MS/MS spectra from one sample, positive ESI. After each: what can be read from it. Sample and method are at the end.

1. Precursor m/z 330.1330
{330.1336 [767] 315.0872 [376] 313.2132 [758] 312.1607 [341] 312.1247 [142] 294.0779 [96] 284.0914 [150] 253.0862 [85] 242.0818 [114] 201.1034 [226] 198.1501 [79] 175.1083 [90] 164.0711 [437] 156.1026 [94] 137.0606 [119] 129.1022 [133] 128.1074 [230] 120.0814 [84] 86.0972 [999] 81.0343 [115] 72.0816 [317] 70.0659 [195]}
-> Best ion formula, uncertain: C18H20NO5+. Another ion of the same compound would help confirm this. (p = 0.67). RT 515 s.
Assigned peaks: 70.0659 = C4H8N+ | 72.0816 = C4H10N+ | 81.0343 = C5H5O+ | 86.0972 = C5H12N+ | 120.0814 = C8H10N+ | 128.1074 = C7H14NO+ | 137.0606 = C8H9O2+ loss of C10H11NO3 | 156.1026 = C8H14NO2+ loss of C10H6O3 | 164.0711 = C9H10NO2+ loss of C9H10O3 | 242.0818 = C14H12NO3+ loss of C4H8O2 | 253.0862 = C16H13O3+ loss of C2H7NO2 | 312.1247 = C18H18NO4+ loss of H2O | 330.1336 = precursor

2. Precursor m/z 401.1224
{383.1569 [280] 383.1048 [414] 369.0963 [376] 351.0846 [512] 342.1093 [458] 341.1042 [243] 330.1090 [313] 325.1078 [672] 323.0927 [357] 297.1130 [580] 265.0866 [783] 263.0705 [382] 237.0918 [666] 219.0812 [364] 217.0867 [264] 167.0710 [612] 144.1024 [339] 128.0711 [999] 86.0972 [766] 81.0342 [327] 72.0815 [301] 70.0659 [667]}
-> Precursor loses C2H4O2 to 341.1042. Fragments with one fitting formula: 144.1024 C7H14NO2+, 128.0711 C6H10NO2+, 86.0972 C5H12N+, 81.0342 C5H5O+, 72.0815 C4H10N+, 70.0659 C4H8N+. Often a marker: 86.0972 (leucine or isoleucine immonium), 70.0659 (proline immonium); isomers are possible. Formula: undetermined. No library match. RT 517 s.

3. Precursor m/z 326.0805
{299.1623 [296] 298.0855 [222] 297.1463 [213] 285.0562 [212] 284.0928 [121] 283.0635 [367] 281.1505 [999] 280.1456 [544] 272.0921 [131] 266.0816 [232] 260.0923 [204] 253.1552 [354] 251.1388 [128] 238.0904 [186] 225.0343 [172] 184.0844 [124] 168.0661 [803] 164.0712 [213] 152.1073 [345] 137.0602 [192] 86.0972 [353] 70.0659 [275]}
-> Fragments with one fitting formula: 168.0661 C8H10NO3+, 152.1073 C9H14NO+, 86.0972 C5H12N+, 70.0659 C4H8N+. Often a marker: 86.0972 (leucine or isoleucine immonium), 70.0659 (proline immonium); isomers are possible. Formula: undetermined. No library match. RT 515 s.

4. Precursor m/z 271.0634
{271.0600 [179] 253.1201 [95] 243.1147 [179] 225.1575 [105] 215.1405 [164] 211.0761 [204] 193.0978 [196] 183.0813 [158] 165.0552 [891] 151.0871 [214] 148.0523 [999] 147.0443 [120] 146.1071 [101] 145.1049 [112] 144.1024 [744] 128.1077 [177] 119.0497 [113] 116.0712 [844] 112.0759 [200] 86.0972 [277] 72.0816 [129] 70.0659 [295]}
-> Fragments with one fitting formula: 70.0659 C4H8N+. Often a marker: 70.0659 (proline immonium); isomers are possible. Formula: undetermined. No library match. RT 517 s.

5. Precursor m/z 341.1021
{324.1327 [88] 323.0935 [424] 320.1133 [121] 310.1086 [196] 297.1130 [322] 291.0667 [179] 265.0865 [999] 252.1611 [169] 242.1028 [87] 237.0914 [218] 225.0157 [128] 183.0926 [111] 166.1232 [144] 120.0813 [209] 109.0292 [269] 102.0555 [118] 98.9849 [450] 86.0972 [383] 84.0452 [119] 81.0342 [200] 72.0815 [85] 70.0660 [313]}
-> Precursor loses H2O to 323.0935, CO2 to 297.1130. Fragments with one fitting formula: 166.1232 C10H16NO+, 120.0813 C8H10N+, 109.0292 C6H5O2+, 102.0555 C4H8NO2+, 86.0972 C5H12N+, 84.0452 C4H6NO+, 81.0342 C5H5O+, 72.0815 C4H10N+, 70.0660 C4H8N+. Often a marker: 120.0813 (phenylalanine immonium), 86.0972 (leucine or isoleucine immonium), 70.0660 (proline immonium); isomers are possible. Formula: undetermined. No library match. RT 515 s.

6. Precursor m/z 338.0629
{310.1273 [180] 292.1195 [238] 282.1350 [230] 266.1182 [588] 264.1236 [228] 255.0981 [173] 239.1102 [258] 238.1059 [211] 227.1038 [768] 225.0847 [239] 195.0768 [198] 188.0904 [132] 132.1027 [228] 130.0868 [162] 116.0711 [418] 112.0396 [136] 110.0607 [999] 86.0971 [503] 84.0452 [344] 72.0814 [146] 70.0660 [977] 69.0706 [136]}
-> Fragments with one fitting formula: 132.1027 C6H14NO2+, 130.0868 C6H12NO2+, 116.0711 C5H10NO2+, 112.0396 C5H6NO2+, 110.0607 C6H8NO+, 86.0971 C5H12N+, 84.0452 C4H6NO+, 72.0814 C4H10N+, 70.0660 C4H8N+, 69.0706 C5H9+. Often a marker: 86.0971 (leucine or isoleucine immonium), 84.0452 (glutamate or glutamine fragment), 70.0660 (proline immonium); isomers are possible. Formula: undetermined. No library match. RT 516 s.

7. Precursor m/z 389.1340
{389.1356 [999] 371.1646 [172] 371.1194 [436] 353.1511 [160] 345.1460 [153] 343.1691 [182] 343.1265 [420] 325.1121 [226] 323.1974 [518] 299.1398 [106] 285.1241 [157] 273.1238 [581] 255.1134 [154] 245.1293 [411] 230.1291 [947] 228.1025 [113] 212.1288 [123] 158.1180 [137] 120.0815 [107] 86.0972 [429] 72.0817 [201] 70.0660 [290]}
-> Precursor loses CO2 to 345.1460. Fragments with one fitting formula: 158.1180 C8H16NO2+, 120.0815 C8H10N+, 86.0972 C5H12N+. Often a marker: 86.0972 (leucine or isoleucine immonium); isomers are possible. Formula: undetermined. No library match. RT 516 s.

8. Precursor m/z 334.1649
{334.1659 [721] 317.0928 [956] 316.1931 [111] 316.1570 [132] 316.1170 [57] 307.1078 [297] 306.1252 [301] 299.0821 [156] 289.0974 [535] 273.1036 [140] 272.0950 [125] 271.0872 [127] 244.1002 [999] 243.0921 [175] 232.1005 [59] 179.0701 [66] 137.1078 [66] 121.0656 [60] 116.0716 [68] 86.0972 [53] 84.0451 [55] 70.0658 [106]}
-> Likely metal adduct ion. (p = 0.53). RT 517 s.

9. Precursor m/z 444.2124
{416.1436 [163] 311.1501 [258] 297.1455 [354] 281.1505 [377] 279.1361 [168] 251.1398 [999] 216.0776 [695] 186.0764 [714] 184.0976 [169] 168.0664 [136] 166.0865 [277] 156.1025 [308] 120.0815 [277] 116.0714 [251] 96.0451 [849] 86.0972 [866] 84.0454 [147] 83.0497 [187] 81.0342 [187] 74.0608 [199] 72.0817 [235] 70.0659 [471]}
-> Tentative formulas, best first: C23H30N3O6+ 0.68. The first would be C23H29N3O6 as [M+H]+. Under C23H30N3O6+: peaks explained: 311.1501 C16H23O6+, 297.1455 C14H21N2O5+, 281.1505 C14H21N2O4+, 279.1361 C14H19N2O4+, 251.1398 C13H19N2O3+, 216.0776 C11H10N3O2+, 186.0764 C8H12NO4+, 184.0976 C9H14NO3+, 168.0664 C8H10NO3+, 166.0865 C9H12NO2+, 156.1025 C8H14NO2+, 120.0815 C8H10N+, 116.0714 C5H10NO2+, 96.0451 C5H6NO+, 86.0972 C5H12N+, 84.0454 C4H6NO+, 83.0497 C5H7O+, 81.0342 C5H5O+, 74.0608 C3H8NO+, 72.0817 C4H10N+, 70.0659 C4H8N+. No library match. RT 516 s.

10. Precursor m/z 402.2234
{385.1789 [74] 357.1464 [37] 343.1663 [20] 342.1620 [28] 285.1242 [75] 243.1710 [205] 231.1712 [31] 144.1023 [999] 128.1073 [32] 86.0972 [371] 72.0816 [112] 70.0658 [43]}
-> Ion C18H32N3O7+, likely [M+H]+ of C18H31N3O7; structure open. (p = 0.78). RT 517 s.
Assigned peaks: 70.0658 = C4H8N+ | 72.0816 = C4H10N+ | 86.0972 = C5H12N+ | 144.1023 = C7H14NO2+ | 243.1710 = C12H23N2O3+ loss of C6H9NO4 | 285.1242 = C16H17N2O3+ loss of C2H15NO4

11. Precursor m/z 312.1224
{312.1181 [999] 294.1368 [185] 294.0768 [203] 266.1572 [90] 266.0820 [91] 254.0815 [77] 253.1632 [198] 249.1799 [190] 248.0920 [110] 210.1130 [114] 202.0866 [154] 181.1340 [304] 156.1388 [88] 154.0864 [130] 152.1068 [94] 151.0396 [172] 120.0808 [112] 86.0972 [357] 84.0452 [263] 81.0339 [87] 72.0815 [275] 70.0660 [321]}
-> Precursor loses C2H6O to 266.0820. Fragments with one fitting formula: 156.1388 C9H18NO+, 86.0972 C5H12N+, 84.0452 C4H6NO+, 81.0339 C5H5O+, 72.0815 C4H10N+, 70.0660 C4H8N+. Often a marker: 86.0972 (leucine or isoleucine immonium), 84.0452 (glutamate or glutamine fragment), 70.0660 (proline immonium); isomers are possible. Formula: undetermined. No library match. RT 515 s.

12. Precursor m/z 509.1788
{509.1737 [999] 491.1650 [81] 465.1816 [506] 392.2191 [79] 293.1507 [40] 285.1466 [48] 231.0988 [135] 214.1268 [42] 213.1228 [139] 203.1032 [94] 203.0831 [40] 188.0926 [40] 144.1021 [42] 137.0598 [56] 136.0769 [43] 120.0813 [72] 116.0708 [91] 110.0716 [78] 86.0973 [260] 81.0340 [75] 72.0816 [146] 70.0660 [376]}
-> Fragments with one fitting formula: 144.1021 C7H14NO2+, 120.0813 C8H10N+, 116.0708 C5H10NO2+, 110.0716 C5H8N3+, 86.0973 C5H12N+, 81.0340 C5H5O+, 72.0816 C4H10N+. Often a marker: 110.0716 (histidine immonium), 86.0973 (leucine or isoleucine immonium); isomers are possible. Formula: undetermined. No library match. RT 517 s.

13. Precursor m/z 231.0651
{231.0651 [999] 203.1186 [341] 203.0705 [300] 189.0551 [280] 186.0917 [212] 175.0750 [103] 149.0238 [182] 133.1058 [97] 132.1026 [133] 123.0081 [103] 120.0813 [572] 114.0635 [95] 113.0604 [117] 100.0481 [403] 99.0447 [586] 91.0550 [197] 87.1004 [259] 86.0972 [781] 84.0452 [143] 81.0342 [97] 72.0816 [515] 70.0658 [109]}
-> Precursor loses CO to 203.0705, C2H2O to 189.0551. Fragments with one fitting formula: 113.0604 C6H9O2+, 99.0447 C5H7O2+, 91.0550 C7H7+, 86.0972 C5H12N+, 84.0452 C4H6NO+, 81.0342 C5H5O+, 72.0816 C4H10N+, 70.0658 C4H8N+. Often a marker: 91.0550 (benzyl or tropylium), 86.0972 (leucine or isoleucine immonium), 84.0452 (glutamate or glutamine fragment); isomers are possible. Formula: undetermined. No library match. RT 516 s.

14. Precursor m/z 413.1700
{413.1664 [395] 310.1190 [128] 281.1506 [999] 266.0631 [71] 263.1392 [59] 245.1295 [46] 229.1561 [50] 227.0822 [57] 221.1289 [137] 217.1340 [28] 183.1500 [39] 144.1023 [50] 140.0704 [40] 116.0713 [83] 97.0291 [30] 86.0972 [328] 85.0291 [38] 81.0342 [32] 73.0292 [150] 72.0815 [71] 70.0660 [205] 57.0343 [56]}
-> Fragments with one fitting formula: 116.0713 C5H10NO2+, 86.0972 C5H12N+, 73.0292 C3H5O2+, 72.0815 C4H10N+. Often a marker: 86.0972 (leucine or isoleucine immonium); isomers are possible. Formula: undetermined. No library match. RT 515 s.

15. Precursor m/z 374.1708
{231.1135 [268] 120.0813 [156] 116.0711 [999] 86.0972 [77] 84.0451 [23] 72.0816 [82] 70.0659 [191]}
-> [M+H]+ of C19H23N3O5; a weak lead is O=C1CCC(C(=O)NC(Cc2ccccc2)C(=O)N2CCCC2C(=O)O)N1 or something close to it. (p = 0.61). RT 515 s.
Chance of each structure: O=C1CCC(C(=O)NC(Cc2ccccc2)C(=O)N2CCCC2C(=O)O)N1 as [M+H]+ 0.61 | Glu-Phe-Pro, NC(CCC(=O)O)C(=O)NC(Cc1ccccc1)C(=O)N1CCCC1C(=O)O as [M+H-H2O]+ 0.08 | none of these 0.31
Assigned peaks: 70.0659 = C4H8N+ | 72.0816 = C4H10N+ | 86.0972 = C5H12N+ | 116.0711 = C5H10NO2+ | 120.0813 = C8H10N+ | 231.1135 = C13H15N2O2+ loss of C6H9NO3

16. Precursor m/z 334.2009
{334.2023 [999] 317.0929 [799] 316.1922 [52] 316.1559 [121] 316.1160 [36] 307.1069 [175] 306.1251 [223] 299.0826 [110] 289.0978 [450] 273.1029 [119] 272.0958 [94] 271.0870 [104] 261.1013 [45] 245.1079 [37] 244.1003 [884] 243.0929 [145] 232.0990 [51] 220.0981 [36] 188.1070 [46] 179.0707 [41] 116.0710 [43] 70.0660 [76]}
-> Reads as calcium adduct ion (CaC13H32N3O4+). (p = 0.57). RT 516 s.

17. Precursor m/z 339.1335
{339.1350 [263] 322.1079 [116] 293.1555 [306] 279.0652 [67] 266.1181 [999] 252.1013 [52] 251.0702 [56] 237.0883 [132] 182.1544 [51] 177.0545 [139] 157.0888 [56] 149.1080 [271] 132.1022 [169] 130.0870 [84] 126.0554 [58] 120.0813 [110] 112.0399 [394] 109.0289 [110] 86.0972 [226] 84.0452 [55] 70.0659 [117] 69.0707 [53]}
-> Best ion formula, uncertain: C19H19N2O4+. (p = 0.70). RT 517 s.
Chance of each structure for C19H18N2O4 [M+H]+: COc1ccc(C2NC(C(=O)O)Cc3c2[nH]c2ccccc32)cc1O 0.30 | COc1cc(C2NC(C(=O)O)Cc3c2[nH]c2ccccc32)ccc1O 0.21 | none of these 0.49
Assigned peaks: 69.0707 = C5H9+ | 70.0659 = C4H8N+ | 84.0452 = C4H6NO+ | 86.0972 = C5H12N+ | 109.0289 = C6H5O2+ | 112.0399 = C5H6NO2+ | 120.0813 = C8H10N+ | 126.0554 = C6H8NO2+ | 130.0870 = C6H12NO2+ | 149.1080 = C9H13N2+ loss of C10H6O4 | 177.0545 = C10H9O3+ loss of C9H10N2O | 237.0883 = C11H13N2O4+ loss of C8H6 | 266.1181 = C17H16NO2+ loss of C2H3NO2 | 322.1079 = C19H16NO4+ loss of NH3 | 339.1350 = precursor

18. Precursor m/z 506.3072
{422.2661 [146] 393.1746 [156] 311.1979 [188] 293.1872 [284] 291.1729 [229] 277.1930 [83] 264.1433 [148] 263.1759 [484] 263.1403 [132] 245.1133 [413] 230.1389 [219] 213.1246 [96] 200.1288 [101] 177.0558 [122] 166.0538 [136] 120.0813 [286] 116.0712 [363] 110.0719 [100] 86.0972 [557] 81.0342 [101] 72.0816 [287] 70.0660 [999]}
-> Fragments with one fitting formula: 120.0813 C8H10N+, 116.0712 C5H10NO2+, 110.0719 C5H8N3+, 86.0972 C5H12N+, 81.0342 C5H5O+, 72.0816 C4H10N+, 70.0660 C4H8N+. Often a marker: 120.0813 (phenylalanine immonium), 86.0972 (leucine or isoleucine immonium), 70.0660 (proline immonium); isomers are possible. Formula: undetermined. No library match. RT 516 s.

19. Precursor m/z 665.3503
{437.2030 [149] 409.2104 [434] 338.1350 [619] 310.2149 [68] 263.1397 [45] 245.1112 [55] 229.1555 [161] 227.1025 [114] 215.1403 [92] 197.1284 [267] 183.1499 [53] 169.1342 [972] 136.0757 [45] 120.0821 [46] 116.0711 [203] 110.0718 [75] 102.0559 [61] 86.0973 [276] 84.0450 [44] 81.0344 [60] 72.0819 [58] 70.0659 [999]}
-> Fragments with one fitting formula: 169.1342 C9H17N2O+, 116.0711 C5H10NO2+, 110.0718 C5H8N3+, 102.0559 C4H8NO2+, 86.0973 C5H12N+, 81.0344 C5H5O+, 70.0659 C4H8N+. Often a marker: 86.0973 (leucine or isoleucine immonium), 70.0659 (proline immonium); isomers are possible. Formula: undetermined. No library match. RT 516 s.

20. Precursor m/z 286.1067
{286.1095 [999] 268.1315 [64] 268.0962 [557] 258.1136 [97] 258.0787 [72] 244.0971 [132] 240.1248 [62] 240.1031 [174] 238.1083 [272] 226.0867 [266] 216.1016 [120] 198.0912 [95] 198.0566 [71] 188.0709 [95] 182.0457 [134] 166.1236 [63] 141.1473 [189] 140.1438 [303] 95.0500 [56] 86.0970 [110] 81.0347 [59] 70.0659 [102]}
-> Ion C16H16NO4+, likely [M+H]+ of C16H15NO4; structure open. RT 515 s.

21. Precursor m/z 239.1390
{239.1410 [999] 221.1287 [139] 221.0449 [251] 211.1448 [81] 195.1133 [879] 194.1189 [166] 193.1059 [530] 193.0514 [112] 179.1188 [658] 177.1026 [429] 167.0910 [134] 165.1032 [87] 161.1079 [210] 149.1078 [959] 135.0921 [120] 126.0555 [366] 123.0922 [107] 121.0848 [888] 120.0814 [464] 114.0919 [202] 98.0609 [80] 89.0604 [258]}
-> Best ion formula, uncertain: C12H19N2O3+. (p = 0.84). RT 516 s.
Assigned peaks: 98.0609 = C5H8NO+ loss of C7H11NO2 | 114.0919 = C6H12NO+ loss of C6H7NO2 | 120.0814 = C8H10N+ loss of C4H9NO3 | 126.0555 = C6H8NO2+ loss of C6H11NO | 135.0921 = C8H11N2+ loss of C4H8O3 | 149.1078 = C9H13N2+ loss of C3H6O3 | 161.1079 = C10H13N2+ loss of C2H6O3 | 165.1032 = C9H13N2O+ loss of C3H6O2 | 177.1026 = C10H13N2O+ loss of C2H6O2 | 179.1188 = C10H15N2O+ loss of C2H4O2 | 194.1189 = C11H16NO2+ loss of CH3NO | 195.1133 = C10H15N2O2+ loss of C2H4O | 211.1448 = C11H19N2O2+ loss of CO | 221.1287 = C12H17N2O2+ loss of H2O | 239.1410 = precursor

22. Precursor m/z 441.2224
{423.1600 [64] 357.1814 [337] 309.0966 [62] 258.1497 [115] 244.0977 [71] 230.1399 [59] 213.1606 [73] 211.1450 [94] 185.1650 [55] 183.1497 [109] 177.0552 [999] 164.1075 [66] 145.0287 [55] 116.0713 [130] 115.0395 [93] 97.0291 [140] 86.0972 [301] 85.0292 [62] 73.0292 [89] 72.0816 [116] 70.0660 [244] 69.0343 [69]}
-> Fragments with one fitting formula: 164.1075 C10H14NO+, 116.0713 C5H10NO2+, 115.0395 C5H7O3+, 97.0291 C5H5O2+, 86.0972 C5H12N+, 85.0292 C4H5O2+, 73.0292 C3H5O2+, 72.0816 C4H10N+, 70.0660 C4H8N+, 69.0343 C4H5O+. Often a marker: 86.0972 (leucine or isoleucine immonium), 70.0660 (proline immonium); isomers are possible. Tentative formulas, best first: C21H33N2O8+ 0.37. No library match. RT 516 s.

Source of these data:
Source given for the study: cereal vinegar sediment (food)
Acquired on: Q Exactive HF-X
Run details: material: cereal vinegar sediment; method: positive mode, HSS T3, Q Exactive HF-X; extract: 80% methanol
Project: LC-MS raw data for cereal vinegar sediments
Keywords: cereal vinegar sediment, LC-MS
Accession: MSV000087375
